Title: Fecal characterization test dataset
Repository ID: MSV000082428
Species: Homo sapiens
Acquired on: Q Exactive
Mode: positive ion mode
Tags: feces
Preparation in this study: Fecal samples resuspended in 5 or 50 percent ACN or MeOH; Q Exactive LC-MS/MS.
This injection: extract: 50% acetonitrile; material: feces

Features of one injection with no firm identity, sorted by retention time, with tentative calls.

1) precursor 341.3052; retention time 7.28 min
341.3038, 100% (C21H41O3+ precursor)
95.0856, 73% (C7H11+)
298.2735, 72%
57.0704, 57% (C4H9+)
81.0700, 49% (C6H9+)
71.0858, 43% (C5H11+)
97.1013, 42% (C7H13+)
83.0856, 41% (C6H11+)
109.1013, 38% (C8H13+)
280.2630, 38%
60.0449, 36%
69.0702, 34% (C5H9+)
67.0546, 25% (C5H7+)
85.1011, 24% (C6H13+)
299.2764, 21%
55.0547, 19% (C4H7+)
111.1171, 19% (C8H15+)
123.1167, 17% (C9H15+)
-> Likely the lipid MG 18:0 (C21H42O4, [M+H-H2O]+).

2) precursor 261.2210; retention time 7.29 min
261.2212, 100% (C18H29O+ precursor)
243.2107, 67% (C18H27+ (H2O lost))
93.0699, 37% (C7H9+)
121.1012, 34% (C9H13+)
107.0855, 31% (C8H11+)
135.1168, 26% (C10H15+)
95.0855, 26% (C7H11+)
81.0701, 24% (C6H9+)
149.1326, 22% (C11H17+)
131.0855, 21% (C10H11+)
145.1012, 19% (C11H13+)
79.0544, 19% (C6H7+)
173.1326, 18% (C13H17+ (C5H12O lost))
147.1168, 16% (C11H15+)
67.0546, 16% (C5H7+)
161.1325, 16% (C12H17+)
163.1481, 16% (C12H19+ (C6H10O lost))
109.1012, 15% (C8H13+)
-> Tentatively the lipid FA 18:3 (C18H30O2, [M+H-H2O]+).

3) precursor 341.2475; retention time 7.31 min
341.2475, 100% (C23H33O2+ precursor)
95.0855, 39% (C7H11+)
298.2737, 37%
81.0701, 32% (C6H9+)
309.2213, 31% (C22H29O+ (CH4O lost))
57.0704, 26% (C4H9+)
83.0857, 25% (C6H11+)
109.1012, 22% (C8H13+)
171.1171, 22% (C13H15+)
91.0543, 21% (C7H7+)
280.2638, 21%
131.0857, 20% (C10H11+)
267.2098, 20% (C20H27+ (C3H6O2 lost))
119.0854, 20% (C9H11+)
71.0858, 20% (C5H11+)
69.0702, 20% (C5H9+)
291.2101, 20% (C22H27+ (CH6O2 lost))
97.1010, 19% (C7H13+)
-> Tentatively the lipid FA 22:6;O methyl ester (C23H34O3, [M+H-H2O]+).

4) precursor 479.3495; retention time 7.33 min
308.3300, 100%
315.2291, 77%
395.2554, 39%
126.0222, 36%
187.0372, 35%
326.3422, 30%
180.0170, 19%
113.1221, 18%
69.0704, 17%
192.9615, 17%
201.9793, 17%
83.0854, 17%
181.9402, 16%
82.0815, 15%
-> Ion formula C30H48NaO3+; adduct and structure open. Another ion of the same compound would help confirm this.

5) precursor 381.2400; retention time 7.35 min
381.2398, 100% (C23H34NaO3+ precursor)
81.0699, 13% (C6H9+)
95.0855, 12% (C7H11+)
145.1012, 10% (C11H13+)
147.1171, 6% (C11H15+)
159.1174, 5% (C12H15+)
107.0854, 5% (C8H11+)
161.1328, 5% (C12H17+)
109.1012, 5% (C8H13+)
133.1012, 4% (C10H13+)
83.0855, 4% (C6H11+)
67.0546, 4% (C5H7+)
149.1330, 4% (C11H17+)
93.0700, 3% (C7H9+)
105.0702, 3% (C8H9+)
121.1012, 3% (C9H13+)
113.0964, 3% (C7H13O+)
69.0703, 3% (C5H9+)
-> Ion formula probably C23H34NaO3+. A better scan would help confirm this.

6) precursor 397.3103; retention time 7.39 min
397.3083, 100% (C27H41O2+ precursor)
123.0440, 93% (C7H7O2+)
133.1012, 50% (C10H13+)
135.1167, 46% (C10H15+)
93.0698, 34% (C7H9+)
105.0699, 26% (C8H9+)
149.1325, 26% (C11H17+)
121.1011, 20% (C9H13+)
81.0700, 20% (C6H9+)
95.0855, 17% (C7H11+)
107.0854, 10% (C8H11+)
109.1011, 9% (C8H13+)
163.0753, 8% (C10H11O2+)
97.1009, 7% (C7H13+)
91.0541, 7% (C7H7+)
123.1172, 7% (C9H15+)
163.1476, 7% (C12H19+)
83.0856, 6% (C6H11+)
-> Ion formula probably C27H41O2+.

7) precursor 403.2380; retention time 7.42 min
188.1069, 100% (C12H14NO+)
228.1382, 91% (C15H18NO+)
403.2375, 87% (C26H31N2O2+ precursor)
373.1917, 55% (C24H25N2O2+ (C2H6 lost))
202.1227, 43% (C13H16NO+)
213.1147, 26% (C14H15NO+•)
331.1717, 26%
174.0912, 23% (C11H12NO+)
216.1386, 20% (C14H18NO+)
176.1066, 16% (C11H14NO+)
311.2961, 13%
388.2175, 9%
173.0835, 9%
306.2773, 7%
81.0699, 7% (C6H9+)
229.1410, 6%
123.0436, 6% (C7H7O2+)
345.1563, 6%
-> Ion formula probably C26H31N2O2+.

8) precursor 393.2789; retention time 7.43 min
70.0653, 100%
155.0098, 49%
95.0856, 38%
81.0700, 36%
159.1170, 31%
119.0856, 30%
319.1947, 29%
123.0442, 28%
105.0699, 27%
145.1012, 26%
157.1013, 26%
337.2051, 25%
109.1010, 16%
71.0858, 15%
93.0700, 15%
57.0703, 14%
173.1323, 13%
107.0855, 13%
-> Fragments with one fitting formula: 173.1323 C13H17+, 159.1170 C12H15+, 157.1013 C12H13+, 145.1012 C11H13+, 123.0442 C7H7O2+, 119.0856 C9H11+, 109.1010 C8H13+, 107.0855 C8H11+, 105.0699 C8H9+, 95.0856 C7H11+, 93.0700 C7H9+, 81.0700 C6H9+, 71.0858 C5H11+, 70.0653 C4H8N+, 57.0703 C4H9+. No formula scored well. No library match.

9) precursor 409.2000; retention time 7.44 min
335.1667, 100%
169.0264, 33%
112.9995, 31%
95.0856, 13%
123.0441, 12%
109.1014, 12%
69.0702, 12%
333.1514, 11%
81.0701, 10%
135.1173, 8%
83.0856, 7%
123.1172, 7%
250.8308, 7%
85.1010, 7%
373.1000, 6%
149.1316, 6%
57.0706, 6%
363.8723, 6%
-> Fragments with one fitting formula: 135.1173 C10H15+, 123.1172 C9H15+, 123.0441 C7H7O2+, 109.1014 C8H13+, 95.0856 C7H11+, 85.1010 C6H13+, 83.0856 C6H11+, 81.0701 C6H9+, 69.0702 C5H9+. No formula scored well. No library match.

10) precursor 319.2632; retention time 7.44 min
319.2630, 100% (C21H35O2+ precursor)
121.1013, 79% (C9H13+)
95.0855, 71% (C7H11+)
93.0699, 66% (C7H9+)
81.0701, 60% (C6H9+)
107.0856, 58% (C8H11+)
135.1166, 46% (C10H15+)
67.0547, 43% (C5H7+)
105.0700, 38% (C8H9+)
79.0543, 38% (C6H7+)
119.0854, 32% (C9H11+)
109.1014, 29% (C8H13+)
163.1483, 27% (C12H19+)
133.1011, 26% (C10H13+)
145.1010, 25% (C11H13+)
177.1635, 24% (C13H21+)
69.0701, 22% (C5H9+)
131.0862, 20% (C10H11+)
-> Tentatively the lipid FA 20:3;O methyl ester (C21H36O3, [M+H-H2O]+).

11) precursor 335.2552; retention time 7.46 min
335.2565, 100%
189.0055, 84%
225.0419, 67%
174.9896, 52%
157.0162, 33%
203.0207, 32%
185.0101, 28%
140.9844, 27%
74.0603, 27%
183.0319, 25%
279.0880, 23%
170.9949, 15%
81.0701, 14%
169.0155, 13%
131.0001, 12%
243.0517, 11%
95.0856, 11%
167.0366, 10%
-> Ion formula C19H36NaO3+; adduct and structure open. Another ion of the same compound would help confirm this. Much of the strong signal is not assigned to this ion.

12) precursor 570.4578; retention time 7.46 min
89.0597, 100% (C4H9O2+)
133.0862, 57% (C6H13O3+)
71.0859, 22% (C5H11+)
57.0703, 11% (C4H9+)
85.1012, 8% (C6H13+)
177.1125, 7% (C8H17O4+)
73.0654, 7% (C4H9O+)
97.1009, 6% (C7H13+)
300.2877, 6%
306.0158, 6%
92.0098, 5%
81.9394, 5%
140.9415, 5%
90.0639, 4%
-> Tentatively CCCCCCCCCCCCCOCCOCCOCCOCCOCCOCCOCCOCCO or a related isomer (C29H60O9, [M+NH4]+). Likely class: Organooxygen compounds.
Candidates for C29H60O9 [M+NH4]+, with the chance of each: CCCCCCCCCCCCCOCCOCCOCCOCCOCCOCCOCCOCCO, p=0.53; CC(C)CCCCCCCCCCOCCOCCOCCOCCOCCOCCOCCOCCO, p=0.05; CCCCCCCCCCCC(C)OCCOCCOCCOCCOCCOCCOCCOCCO, p=0.04; none of these, p=0.38

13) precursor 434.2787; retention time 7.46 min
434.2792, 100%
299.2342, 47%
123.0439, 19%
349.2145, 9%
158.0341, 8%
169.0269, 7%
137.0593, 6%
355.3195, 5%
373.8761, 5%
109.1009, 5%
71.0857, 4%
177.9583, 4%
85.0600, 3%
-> Fragments with one fitting formula: 123.0439 C7H7O2+, 109.1009 C8H13+, 71.0857 C5H11+. No formula scored well. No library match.

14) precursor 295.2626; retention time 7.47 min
95.0856, 100% (C7H11+)
81.0701, 79% (C6H9+)
69.0702, 78% (C5H9+)
245.2264, 77% (C18H29+ (CH6O2 lost))
263.2369, 68% (C18H31O+ (CH4O lost))
109.1014, 67% (C8H13+)
83.0857, 65% (C6H11+)
149.1324, 55% (C11H17+)
97.1012, 53% (C7H13+)
67.0546, 50% (C5H7+)
121.1012, 48% (C9H13+)
135.1169, 44% (C10H15+)
133.1011, 41% (C10H13+)
93.0699, 39% (C7H9+)
107.0854, 38% (C8H11+)
123.1169, 35% (C9H15+)
147.1170, 27% (C11H15+)
55.0548, 26% (C4H7+)
-> Tentatively the lipid FA 18:1;O methyl ester (C19H36O3, [M+H-H2O]+).

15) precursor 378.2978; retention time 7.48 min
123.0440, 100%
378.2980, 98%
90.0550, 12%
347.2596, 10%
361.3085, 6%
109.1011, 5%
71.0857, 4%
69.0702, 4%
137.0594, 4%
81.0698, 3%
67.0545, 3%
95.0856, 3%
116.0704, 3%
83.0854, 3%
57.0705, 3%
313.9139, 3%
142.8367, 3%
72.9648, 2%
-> Fragments with one fitting formula: 123.0440 C7H7O2+, 109.1011 C8H13+, 90.0550 C3H8NO2+. No formula scored well. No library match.

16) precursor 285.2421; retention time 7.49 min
85.1012, 100% (C6H13+)
113.0959, 52% (C7H13O+)
267.2106, 52%
271.2263, 50% (C16H31O3+ (CH2 lost))
81.0697, 46% (C6H9+)
57.0704, 37% (C4H9+)
95.0861, 34% (C7H11+)
123.1172, 28% (C9H15+)
121.1014, 28% (C9H13+)
123.9991, 27%
52.9537, 22%
50.9652, 19%
-> Ion C17H33O3+, likely [M+H]+ of C17H32O3; structure open.

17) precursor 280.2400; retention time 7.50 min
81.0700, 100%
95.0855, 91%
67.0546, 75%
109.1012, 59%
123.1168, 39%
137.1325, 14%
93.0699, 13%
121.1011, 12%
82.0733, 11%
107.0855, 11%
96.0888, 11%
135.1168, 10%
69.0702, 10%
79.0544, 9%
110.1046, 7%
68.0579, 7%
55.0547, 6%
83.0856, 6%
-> Fragments with one fitting formula: 137.1325 C10H17+, 135.1168 C10H15+, 123.1168 C9H15+, 121.1011 C9H13+, 109.1012 C8H13+, 107.0855 C8H11+, 95.0855 C7H11+, 93.0699 C7H9+, 83.0856 C6H11+, 81.0700 C6H9+, 79.0544 C6H7+, 69.0702 C5H9+, 67.0546 C5H7+, 55.0547 C4H7+. No formula scored well. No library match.

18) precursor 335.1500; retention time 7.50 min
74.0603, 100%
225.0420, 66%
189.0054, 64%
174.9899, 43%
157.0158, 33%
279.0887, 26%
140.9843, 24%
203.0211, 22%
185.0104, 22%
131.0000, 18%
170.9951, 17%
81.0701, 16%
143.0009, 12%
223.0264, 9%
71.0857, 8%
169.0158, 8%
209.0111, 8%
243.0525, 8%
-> Likely nickel adduct ion: NiC16H27N3O+. A better scan would help confirm this.

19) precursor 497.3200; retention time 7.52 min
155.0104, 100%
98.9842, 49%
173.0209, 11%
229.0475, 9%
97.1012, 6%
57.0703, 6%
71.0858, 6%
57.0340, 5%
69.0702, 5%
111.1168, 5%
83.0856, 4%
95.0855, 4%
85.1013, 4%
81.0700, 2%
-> Fragments with one fitting formula: 97.1012 C7H13+, 71.0858 C5H11+, 69.0702 C5H9+, 57.0703 C4H9+, 57.0340 C3H5O+. No formula scored well. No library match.

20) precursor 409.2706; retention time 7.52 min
169.0260, 100% (C4H10O5P+)
112.9998, 97% (CH6O4P+)
83.0857, 17% (C6H11+)
69.0703, 17% (C5H9+)
97.1010, 16% (C7H13+)
57.0704, 13% (C4H9+)
95.0854, 9% (C7H11+)
57.0339, 9% (C3H5O+)
71.0858, 8% (C5H11+)
81.0699, 8% (C6H9+)
111.1168, 7% (C8H15+)
109.1011, 4% (C8H13+)
55.0547, 4%
85.1014, 3%
267.1719, 3%
121.1012, 3%
67.0545, 2%
123.1171, 2%
-> Ion C20H42O6P+, likely [M+H]+ of C20H41O6P; structure open.
Candidates for C20H41O6P [M+H]+, with the chance of each: CCCCCCCCCCCCCCCC1OCC(COP(=O)(O)OC)O1 (in silico), p=0.19; none of these, p=0.81

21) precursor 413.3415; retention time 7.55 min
151.0753, 100% (C9H11O2+)
175.1118, 82% (C12H15O+)
189.1273, 69% (C13H17O+)
161.0960, 49% (C11H13O+)
191.1067, 44% (C12H15O2+)
413.3423, 38% (C28H45O2+ precursor)
165.0915, 29% (C10H13O2+)
150.0583, 24%
177.0911, 23% (C11H13O2+)
135.0806, 22% (C9H11O+)
81.0701, 21% (C6H9+)
205.1217, 19% (C13H17O2+)
95.0854, 17% (C7H11+)
69.0701, 16% (C5H9+)
112.9997, 16%
104.0528, 14%
109.1013, 13% (C8H13+)
123.1165, 6% (C9H15+)
-> Tentatively CC(C)=CCCC(C)CCCC(C)=CCCC1(C)CCc2cc(O)c(C)c(C)c2O1 or a related isomer (C28H44O2, [M+H]+). Likely class: Prenol lipids.
Candidates for C28H44O2 [M+H]+, with the chance of each: CC(C)=CCCC(C)CCCC(C)=CCCC1(C)CCc2cc(O)c(C)c(C)c2O1, p=0.36; CC(=CCCC1(C)CCc2c(C)c(O)cc(C)c2O1)CCC=C(C)CCCC(C)C, p=0.21; C=CC(C(C)CCC=C(C)CCCC(C)C)C1(C)CCc2c(C)c(O)cc(C)c2O1, p=0.05; none of these, p=0.38

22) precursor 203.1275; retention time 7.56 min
125.0961, 100% (C8H13O+ (C2H6O3 lost))
97.1012, 88% (C7H13+)
107.0855, 30% (C8H11+ (C2H8O4 lost))
83.0857, 22% (C6H11+)
203.1276, 19% (C10H19O4+ precursor)
55.0547, 19% (C4H7+)
135.0801, 18% (C9H11O+ (CH8O3 lost))
153.0913, 14% (C9H13O2+ (CH6O2 lost))
69.0338, 8% (C4H5O+)
81.0699, 8% (C6H9+)
93.0700, 8% (C7H9+)
79.0544, 8% (C6H7+)
67.0545, 8% (C5H7+)
111.9683, 6%
105.0697, 6% (C8H9+ (C2H10O4 lost))
157.1224, 4% (C9H17O2+ (CH2O2 lost))
171.1018, 4%
111.0803, 4%
-> Tentatively COC(=O)CCCCCCCC(=O)O (C10H18O4, [M+H]+).
Candidates for C10H18O4 [M+H]+, with the chance of each: COC(=O)CCCCCCCC(=O)O, p=0.66; Sebacic acid, O=C(O)CCCCCCCCC(=O)O, p=0.09; none of these, p=0.25

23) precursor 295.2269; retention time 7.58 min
245.2263, 100%
95.0856, 83% (C7H11+)
81.0701, 76% (C6H9+)
263.2369, 70%
69.0702, 67% (C5H9+)
109.1012, 61% (C8H13+)
97.1013, 60% (C7H13+)
83.0857, 59% (C6H11+)
133.1011, 46% (C10H13+)
121.1012, 38% (C9H13+)
107.0855, 38% (C8H11+)
93.0699, 37% (C7H9+)
147.1168, 37% (C11H15+)
135.1166, 36% (C10H15+)
149.1327, 35% (C11H17+)
67.0546, 34% (C5H7+)
161.1326, 34% (C12H17+)
57.0704, 32% (C4H9+)
-> Ion formula C18H31O3+; adduct and structure open. Possibly formed in the source.

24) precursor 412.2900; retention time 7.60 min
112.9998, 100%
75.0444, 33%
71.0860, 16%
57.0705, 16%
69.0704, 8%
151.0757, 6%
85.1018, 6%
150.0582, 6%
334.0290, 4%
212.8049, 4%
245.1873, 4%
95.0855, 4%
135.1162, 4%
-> Fragments with one fitting formula: 151.0757 C9H11O2+, 75.0444 C3H7O2+, 71.0860 C5H11+, 69.0704 C5H9+, 57.0705 C4H9+. No formula scored well. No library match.

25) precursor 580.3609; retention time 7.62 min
88.0394, 100% (C3H6NO2+)
395.3522, 90% (C25H47O3+)
106.0498, 60% (C3H8NO3+)
155.0105, 46% (C3H8O5P+)
81.0700, 27% (C6H9+)
140.0681, 23%
321.3162, 22% (C22H41O+)
95.0855, 20% (C7H11+)
83.0857, 19% (C6H11+)
98.9839, 19% (H4O4P+)
60.0448, 19% (C2H6NO+)
69.0702, 17% (C5H9+)
97.1012, 17% (C7H13+)
109.1009, 10% (C8H13+)
173.0212, 10% (C3H10O6P+)
67.0546, 9% (C5H7+)
55.0548, 7% (C4H7+)
135.1164, 6% (C10H15+)
-> Tentatively the lipid LPS 22:1 (C28H54NO9P, [M+H]+).
